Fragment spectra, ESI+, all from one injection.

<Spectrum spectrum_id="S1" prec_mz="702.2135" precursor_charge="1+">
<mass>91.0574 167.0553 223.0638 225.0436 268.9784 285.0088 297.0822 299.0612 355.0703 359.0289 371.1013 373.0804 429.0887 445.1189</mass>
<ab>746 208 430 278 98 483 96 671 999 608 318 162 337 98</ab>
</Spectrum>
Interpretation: Reads as siloxane background ion. It comes off at 449 s.

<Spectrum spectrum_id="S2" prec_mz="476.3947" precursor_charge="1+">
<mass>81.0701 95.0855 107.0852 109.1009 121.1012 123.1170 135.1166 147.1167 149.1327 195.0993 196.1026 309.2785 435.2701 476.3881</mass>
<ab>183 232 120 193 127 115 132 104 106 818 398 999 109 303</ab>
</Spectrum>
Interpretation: Ion formula probably C26H54NO6+. A better scan would help confirm this. Much of the strong signal is not assigned to this ion. It comes off at 409 s.

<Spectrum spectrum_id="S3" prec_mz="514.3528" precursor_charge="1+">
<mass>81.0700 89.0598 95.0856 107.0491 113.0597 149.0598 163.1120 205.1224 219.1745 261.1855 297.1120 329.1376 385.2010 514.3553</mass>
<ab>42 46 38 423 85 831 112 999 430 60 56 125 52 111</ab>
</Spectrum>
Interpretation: Fragments: 219.1745 C15H23O+, 205.1224 C13H17O2+, 149.0598 C9H9O2+. C31H48NO5+; most likely C31H44O5 as [M+NH4]+. No structure assigned. It comes off at 405 s.
Ranked candidates for C31H44O5 [M+NH4]+: 0.15 Cc1cc(CCC(=O)O)cc(C(C)(C)C)c1OC(=O)CCc1cc(C(C)(C)C)c(O)c(C(C)(C)C)c1; 0.85 something else

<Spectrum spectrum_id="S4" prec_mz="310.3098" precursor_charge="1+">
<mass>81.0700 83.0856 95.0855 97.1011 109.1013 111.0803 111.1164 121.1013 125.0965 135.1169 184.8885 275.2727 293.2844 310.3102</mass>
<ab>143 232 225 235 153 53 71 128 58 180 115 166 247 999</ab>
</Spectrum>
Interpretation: Neutral losses: NH3 to 293.2844, H2O + NH3 to 275.2727. C20H40NO+; most likely C20H39NO as [M+H]+. No structure assigned. It comes off at 413 s.

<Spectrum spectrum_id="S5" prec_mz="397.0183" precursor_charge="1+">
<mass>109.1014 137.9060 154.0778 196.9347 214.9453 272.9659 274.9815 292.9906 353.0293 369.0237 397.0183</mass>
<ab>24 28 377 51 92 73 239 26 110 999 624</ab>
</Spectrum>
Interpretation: Neutral losses: CO to 369.0237, CO2 to 353.0293. Tentative formulas, best first: C19H14BrN2O3+, score 0.37. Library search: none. It comes off at 447 s.

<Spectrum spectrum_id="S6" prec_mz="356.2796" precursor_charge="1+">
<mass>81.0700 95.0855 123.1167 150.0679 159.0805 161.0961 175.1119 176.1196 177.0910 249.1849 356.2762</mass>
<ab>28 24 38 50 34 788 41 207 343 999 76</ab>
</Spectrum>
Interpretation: Main product ions: 177.0910 C11H13O2+, 161.0961 C11H13O+. Ion formula probably C20H38NO4+. It comes off at 417 s.

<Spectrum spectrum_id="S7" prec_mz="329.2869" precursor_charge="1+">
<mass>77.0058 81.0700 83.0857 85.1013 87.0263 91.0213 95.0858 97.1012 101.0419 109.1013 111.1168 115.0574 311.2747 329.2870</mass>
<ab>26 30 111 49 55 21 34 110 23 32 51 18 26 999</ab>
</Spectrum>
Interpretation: C20H41OS+; most likely C20H40OS as [M+H]+. No structure assigned. It comes off at 414 s.

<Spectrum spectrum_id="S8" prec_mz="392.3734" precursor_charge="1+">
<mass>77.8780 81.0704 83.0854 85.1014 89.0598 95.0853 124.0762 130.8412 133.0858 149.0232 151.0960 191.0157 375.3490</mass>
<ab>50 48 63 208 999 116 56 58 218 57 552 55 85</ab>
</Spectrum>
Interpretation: Likely 2-[2-(2-hexadecoxyethoxy)ethoxy]ethanol, CCCCCCCCCCCCCCCCOCCOCCOCCO or a close isomer (C22H46O4, [M+NH4]+). Class: Organooxygen compounds. It comes off at 423 s.
Ranked candidates for C22H46O4 [M+NH4]+: 0.70 2-[2-(2-hexadecoxyethoxy)ethoxy]ethanol, CCCCCCCCCCCCCCCCOCCOCCOCCO; 0.30 something else

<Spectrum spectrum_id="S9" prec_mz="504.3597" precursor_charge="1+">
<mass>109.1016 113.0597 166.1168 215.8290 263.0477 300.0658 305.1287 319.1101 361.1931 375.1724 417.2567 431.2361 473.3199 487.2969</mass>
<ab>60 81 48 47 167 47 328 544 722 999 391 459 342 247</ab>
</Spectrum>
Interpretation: Low-mass fragments fit 113.0597 C6H9O2+, 109.1016 C8H13+. No confident formula. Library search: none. It comes off at 441 s.

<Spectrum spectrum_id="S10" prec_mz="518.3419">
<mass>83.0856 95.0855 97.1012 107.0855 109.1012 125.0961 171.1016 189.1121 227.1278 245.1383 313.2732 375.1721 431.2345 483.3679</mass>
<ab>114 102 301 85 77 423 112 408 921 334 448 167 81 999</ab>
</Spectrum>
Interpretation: Low-mass fragments fit 171.1016 C9H15O3+, 125.0961 C8H13O+, 109.1012 C8H13+, 107.0855 C8H11+, 97.1012 C7H13+, 95.0855 C7H11+, 83.0856 C6H11+. No confident formula. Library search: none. It comes off at 409 s.

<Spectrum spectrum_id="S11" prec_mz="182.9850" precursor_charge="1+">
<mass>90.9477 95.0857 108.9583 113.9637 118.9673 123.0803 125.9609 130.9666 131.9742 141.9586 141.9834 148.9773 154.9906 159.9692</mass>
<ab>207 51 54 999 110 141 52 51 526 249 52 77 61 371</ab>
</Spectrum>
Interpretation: Reads as inorganic or metal-containing ion. It comes off at 428 s.

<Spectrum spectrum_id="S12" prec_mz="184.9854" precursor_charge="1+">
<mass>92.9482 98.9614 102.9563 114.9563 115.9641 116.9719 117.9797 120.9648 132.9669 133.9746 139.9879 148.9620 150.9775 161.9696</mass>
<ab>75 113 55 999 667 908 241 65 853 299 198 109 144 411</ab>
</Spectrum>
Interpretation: Reads as inorganic or metal-containing ion. It comes off at 462 s.

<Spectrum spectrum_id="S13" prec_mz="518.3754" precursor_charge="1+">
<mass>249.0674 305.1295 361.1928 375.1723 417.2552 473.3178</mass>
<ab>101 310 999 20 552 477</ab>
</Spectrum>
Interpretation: Neutral losses: C2H7N to 473.3178. Tentative formulas, best first: C31H53NO3P+, score 0.23. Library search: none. It comes off at 440 s.

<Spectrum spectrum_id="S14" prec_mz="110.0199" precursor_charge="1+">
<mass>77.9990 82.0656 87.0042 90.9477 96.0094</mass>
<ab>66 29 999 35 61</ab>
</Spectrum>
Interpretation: Probably not a sample metabolite as such: magnesium adduct ion, MgC2H4N3O+. A better scan would help confirm this. It comes off at 434 s.

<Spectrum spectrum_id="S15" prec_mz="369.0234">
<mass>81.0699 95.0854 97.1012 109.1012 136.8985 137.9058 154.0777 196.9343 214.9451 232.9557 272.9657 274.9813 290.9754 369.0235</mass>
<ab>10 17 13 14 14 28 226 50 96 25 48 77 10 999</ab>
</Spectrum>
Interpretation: Reads as inorganic or metal-containing ion. It comes off at 430 s.

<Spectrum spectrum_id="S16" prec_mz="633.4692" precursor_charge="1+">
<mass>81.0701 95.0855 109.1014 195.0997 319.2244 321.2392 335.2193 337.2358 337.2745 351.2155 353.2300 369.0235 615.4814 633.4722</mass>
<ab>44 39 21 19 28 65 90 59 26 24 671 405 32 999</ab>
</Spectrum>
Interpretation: C36H66NaO7+; most likely C36H66O7 as [M+Na]+. No structure assigned. Class: Fatty Acyls. It comes off at 407 s.
Ranked candidates for C36H66O7 [M+Na]+: 0.16 CCCCCCC(O)CC=CCCCCCCCC(=O)OOOC(=O)CCCCCCCC=CCC(O)CCCCCC; 0.14 CCCCCC=CCC(O)C(O)CCCCCCCC(=O)OOC(=O)CCCCCCCC=CCC(O)CCCCCC (in silico); 0.70 something else

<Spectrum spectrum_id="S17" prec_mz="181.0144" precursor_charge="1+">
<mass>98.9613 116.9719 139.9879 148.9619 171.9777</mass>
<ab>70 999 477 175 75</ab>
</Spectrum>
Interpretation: Reads as inorganic or metal-containing ion. It comes off at 464 s.

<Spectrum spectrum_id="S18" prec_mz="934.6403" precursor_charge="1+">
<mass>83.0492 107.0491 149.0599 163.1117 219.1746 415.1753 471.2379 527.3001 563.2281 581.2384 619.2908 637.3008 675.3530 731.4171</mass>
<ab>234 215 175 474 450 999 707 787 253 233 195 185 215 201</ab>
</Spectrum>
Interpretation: [M+NH4]+ of C56H84O10, probably CC(C)(C)c1cc(CCC(=O)OCC(CO)(COC(=O)CCc2cc(C(C)(C)C)c(O)c(C(C)(C)C)c2)COC(=O)CCc2cc(C(C)(C)C)c(O)c(C(C)(C)C)c2)cc(C(C)(C)C)c1O. It comes off at 450 s.
Ranked candidates for C56H84O10 [M+NH4]+: 0.75 CC(C)(C)c1cc(CCC(=O)OCC(CO)(COC(=O)CCc2cc(C(C)(C)C)c(O)c(C(C)(C)C)c2)COC(=O)CCc2cc(C(C)(C)C)c(O)c(C(C)(C)C)c2)cc(C(C)(C)C)c1O; 0.25 something else

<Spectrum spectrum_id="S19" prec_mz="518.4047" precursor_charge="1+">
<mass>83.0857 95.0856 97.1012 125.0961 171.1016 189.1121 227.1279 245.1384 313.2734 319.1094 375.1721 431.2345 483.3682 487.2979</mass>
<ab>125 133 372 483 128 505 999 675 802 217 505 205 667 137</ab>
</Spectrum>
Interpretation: Neutral losses: H2O + NH3 to 483.3682. Ion formula probably C28H56NO7+. It comes off at 407 s.

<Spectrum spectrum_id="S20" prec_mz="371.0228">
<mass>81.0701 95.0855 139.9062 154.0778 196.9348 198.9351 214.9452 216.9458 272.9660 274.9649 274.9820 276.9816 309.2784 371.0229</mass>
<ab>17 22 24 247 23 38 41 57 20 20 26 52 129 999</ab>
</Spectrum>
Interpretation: Low-mass fragments fit 95.0855 C7H11+, 81.0701 C6H9+. No confident formula. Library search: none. It comes off at 411 s.

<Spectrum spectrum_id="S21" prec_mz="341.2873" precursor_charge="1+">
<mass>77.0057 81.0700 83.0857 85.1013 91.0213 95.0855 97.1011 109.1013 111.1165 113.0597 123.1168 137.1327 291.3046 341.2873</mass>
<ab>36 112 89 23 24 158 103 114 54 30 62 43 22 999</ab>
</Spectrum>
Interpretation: Low-mass fragments fit 137.1327 C10H17+, 123.1168 C9H15+, 111.1165 C8H15+, 109.1013 C8H13+, 97.1011 C7H13+, 95.0855 C7H11+, 83.0857 C6H11+, 81.0700 C6H9+. Tentative formulas, best first: C21H41OS+, score 0.39. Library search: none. It comes off at 416 s.

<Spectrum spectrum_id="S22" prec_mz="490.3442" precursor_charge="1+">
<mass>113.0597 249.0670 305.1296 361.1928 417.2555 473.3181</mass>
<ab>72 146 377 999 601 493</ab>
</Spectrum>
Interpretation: Neutral losses: NH3 to 473.3181. Ion formula probably C29H49NO3P+. Class: Benzene and substituted derivatives. It comes off at 440 s.
Ranked candidates for C29H45O3P [M+NH4]+: 0.30 bis(2,4-ditert-butylphenyl) methyl phosphite, COP(Oc1ccc(C(C)(C)C)cc1C(C)(C)C)Oc1ccc(C(C)(C)C)cc1C(C)(C)C; 0.11 CC(C)(C)c1ccc(OP(C)(=O)Oc2ccc(C(C)(C)C)cc2C(C)(C)C)c(C(C)(C)C)c1; 0.59 something else

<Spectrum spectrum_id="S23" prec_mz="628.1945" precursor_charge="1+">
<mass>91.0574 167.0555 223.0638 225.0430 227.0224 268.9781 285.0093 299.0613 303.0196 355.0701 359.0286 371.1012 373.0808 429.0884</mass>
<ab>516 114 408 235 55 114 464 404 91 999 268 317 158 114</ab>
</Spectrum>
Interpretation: Reads as siloxane background ion. It comes off at 429 s.

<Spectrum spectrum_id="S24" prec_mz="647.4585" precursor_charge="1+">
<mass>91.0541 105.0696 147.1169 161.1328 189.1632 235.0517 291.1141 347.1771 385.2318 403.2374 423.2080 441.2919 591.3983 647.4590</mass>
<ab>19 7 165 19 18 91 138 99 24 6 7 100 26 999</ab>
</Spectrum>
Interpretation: Neutral losses: C4H8 to 591.3983. Tentatively Irgafos 168, CC(C)(C)c1ccc(OP(Oc2ccc(C(C)(C)C)cc2C(C)(C)C)Oc2ccc(C(C)(C)C)cc2C(C)(C)C)c(C(C)(C)C)c1 (C42H63O3P, [M+H]+). Class: Benzene and substituted derivatives. It comes off at 459 s.
Ranked candidates for C42H63O3P [M+H]+: 0.62 Irgafos 168, CC(C)(C)c1ccc(OP(Oc2ccc(C(C)(C)C)cc2C(C)(C)C)Oc2ccc(C(C)(C)C)cc2C(C)(C)C)c(C(C)(C)C)c1; 0.04 tris(3,5-ditert-butylphenyl) phosphite, CC(C)(C)c1cc(OP(Oc2cc(C(C)(C)C)cc(C(C)(C)C)c2)Oc2cc(C(C)(C)C)cc(C(C)(C)C)c2)cc(C(C)(C)C)c1; 0.34 something else

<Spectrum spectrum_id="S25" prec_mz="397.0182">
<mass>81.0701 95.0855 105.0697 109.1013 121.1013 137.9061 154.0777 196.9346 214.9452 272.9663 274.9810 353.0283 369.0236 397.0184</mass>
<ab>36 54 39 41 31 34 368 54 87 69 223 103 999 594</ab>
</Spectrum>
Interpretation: Neutral losses: CO to 369.0236, CO2 to 353.0283. Low-mass fragments fit 95.0855 C7H11+. Tentative formulas, best first: C19H14BrN2O3+, score 0.31. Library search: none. It comes off at 410 s.

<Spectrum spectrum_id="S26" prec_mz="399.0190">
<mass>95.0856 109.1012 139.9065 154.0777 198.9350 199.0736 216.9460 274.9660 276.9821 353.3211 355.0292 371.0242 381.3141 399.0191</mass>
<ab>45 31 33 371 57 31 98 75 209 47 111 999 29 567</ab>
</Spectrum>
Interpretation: Neutral losses: CO to 371.0242, CO2 to 355.0292. Tentative formulas, best first: C15H16BrN2O6+, score 0.13. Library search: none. It comes off at 415 s.

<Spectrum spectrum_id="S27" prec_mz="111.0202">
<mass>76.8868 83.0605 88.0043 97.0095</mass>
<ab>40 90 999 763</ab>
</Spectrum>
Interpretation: Ion formula probably C2H8O3P+. A better scan would help confirm this. It comes off at 451 s.

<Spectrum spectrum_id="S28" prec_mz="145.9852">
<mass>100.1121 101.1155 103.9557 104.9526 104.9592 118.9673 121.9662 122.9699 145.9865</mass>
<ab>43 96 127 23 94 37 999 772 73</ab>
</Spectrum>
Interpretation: Reads as inorganic or metal-containing ion. It comes off at 434 s.

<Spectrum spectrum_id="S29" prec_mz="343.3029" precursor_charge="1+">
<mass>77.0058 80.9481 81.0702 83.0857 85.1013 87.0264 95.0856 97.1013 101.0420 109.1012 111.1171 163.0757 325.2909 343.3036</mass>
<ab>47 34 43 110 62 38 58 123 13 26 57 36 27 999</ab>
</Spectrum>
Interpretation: Low-mass fragments fit 111.1171 C8H15+, 109.1012 C8H13+, 97.1013 C7H13+, 95.0856 C7H11+, 85.1013 C6H13+, 83.0857 C6H11+, 81.0702 C6H9+. Tentative formulas, best first: C21H43OS+, score 0.50. If right, neutral C21H42OS, [M+H]+. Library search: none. It comes off at 424 s.

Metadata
Sample origin: Homo sapiens
Mass spectrometer: Q Exactive
Sample: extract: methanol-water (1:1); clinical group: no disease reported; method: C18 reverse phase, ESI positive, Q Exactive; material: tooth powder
Study: phase2 1000 teeth
